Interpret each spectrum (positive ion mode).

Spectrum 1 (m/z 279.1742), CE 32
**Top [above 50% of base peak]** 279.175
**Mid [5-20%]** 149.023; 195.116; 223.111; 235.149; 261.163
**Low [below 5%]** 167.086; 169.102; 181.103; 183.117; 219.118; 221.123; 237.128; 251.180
A weak lead: FA 20:8, C20H24O2, [M+H-H2O]+. (p = 0.52). Retention time: 9.6 min.
Peak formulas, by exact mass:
  167.086: C13H11+
  169.102: C13H13+
  183.117: C14H15+ (loss of C6H8O)
  195.116: C15H15+ (loss of C5H8O)
  219.118: C17H15+ (loss of C3H8O)
  223.111: C16H15O+ (loss of C4H8)
  237.128: C17H17O+ (loss of C3H6)
  251.180: C19H23+ (loss of CO)
  261.163: C20H21+ (loss of H2O)
  279.175: precursor

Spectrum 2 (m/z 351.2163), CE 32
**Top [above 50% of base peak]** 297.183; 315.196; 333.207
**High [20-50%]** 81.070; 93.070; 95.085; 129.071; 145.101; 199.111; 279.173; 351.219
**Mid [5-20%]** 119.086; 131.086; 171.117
Ion C20H31O5+, likely [M+H]+ of C20H30O5; structure open. (p = 0.75). Retention time: 9.6 min.
Peak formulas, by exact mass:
  81.070: C6H9+
  93.070: C7H9+
  95.085: C7H11+
  119.086: C9H11+
  129.071: C10H9+
  131.086: C10H11+
  145.101: C11H13+
  171.117: C13H15+
  315.196: C20H27O3+ (loss of 2 H2O)
  333.207: C20H29O4+ (loss of H2O)
  351.219: precursor

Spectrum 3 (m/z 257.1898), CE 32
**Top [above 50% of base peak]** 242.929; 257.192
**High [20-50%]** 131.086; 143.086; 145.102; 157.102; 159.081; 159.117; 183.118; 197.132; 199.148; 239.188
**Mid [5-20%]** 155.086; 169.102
Fragments with one fitting formula: 169.102 C13H13+, 159.117 C12H15+, 157.102 C12H13+, 145.102 C11H13+, 143.086 C11H11+, 131.086 C10H11+. The spectrum may be mixed. Retention time: 9.6 min.

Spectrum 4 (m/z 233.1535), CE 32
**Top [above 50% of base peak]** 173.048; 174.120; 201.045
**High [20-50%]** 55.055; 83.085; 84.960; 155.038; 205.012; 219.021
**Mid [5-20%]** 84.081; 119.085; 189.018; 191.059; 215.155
Fragments with one fitting formula: 119.085 C9H11+, 84.081 C5H10N+, 83.085 C6H11+, 55.055 C4H7+. The spectrum may be mixed. Retention time: 9.6 min.

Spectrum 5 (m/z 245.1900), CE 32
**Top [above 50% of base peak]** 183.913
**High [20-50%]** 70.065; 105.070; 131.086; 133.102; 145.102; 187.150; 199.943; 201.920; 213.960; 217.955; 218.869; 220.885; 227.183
Fragments with one fitting formula: 133.102 C10H13+, 105.070 C8H9+. Retention time: 9.6 min.

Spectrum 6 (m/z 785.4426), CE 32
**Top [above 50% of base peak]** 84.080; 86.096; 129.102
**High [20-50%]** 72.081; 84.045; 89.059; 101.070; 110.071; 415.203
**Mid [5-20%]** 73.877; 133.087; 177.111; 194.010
Fragments with one fitting formula: 129.102 C6H13N2O+, 110.071 C5H8N3+, 101.070 C4H9N2O+, 89.059 C4H9O2+, 86.096 C5H12N+, 84.080 C5H10N+, 84.045 C4H6NO+, 72.081 C4H10N+. Retention time: 9.6 min.

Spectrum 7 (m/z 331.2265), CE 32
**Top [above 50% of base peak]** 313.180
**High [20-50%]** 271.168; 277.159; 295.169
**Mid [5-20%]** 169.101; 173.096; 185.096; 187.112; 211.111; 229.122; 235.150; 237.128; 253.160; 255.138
The ion is C21H31O3+. This ion alone may not settle the call. The spectrum may be mixed. Retention time: 9.6 min.

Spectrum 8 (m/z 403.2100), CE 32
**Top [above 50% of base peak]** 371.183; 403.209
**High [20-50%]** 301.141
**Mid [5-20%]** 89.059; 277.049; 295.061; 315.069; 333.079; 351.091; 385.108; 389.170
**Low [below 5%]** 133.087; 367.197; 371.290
Ion C21H32NaO6+, likely [M+Na]+ of C21H32O6; structure open. (p = 0.83) The spectrum may be mixed. Retention time: 9.6 min.
Peak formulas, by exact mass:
  301.141: C16H22NaO4+
  371.183: C20H28NaO5+ (loss of CH4O)
  403.209: precursor

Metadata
Instrument: Thermo Q Exactive HF-X Orbitrap
Run type: pooled QC
Run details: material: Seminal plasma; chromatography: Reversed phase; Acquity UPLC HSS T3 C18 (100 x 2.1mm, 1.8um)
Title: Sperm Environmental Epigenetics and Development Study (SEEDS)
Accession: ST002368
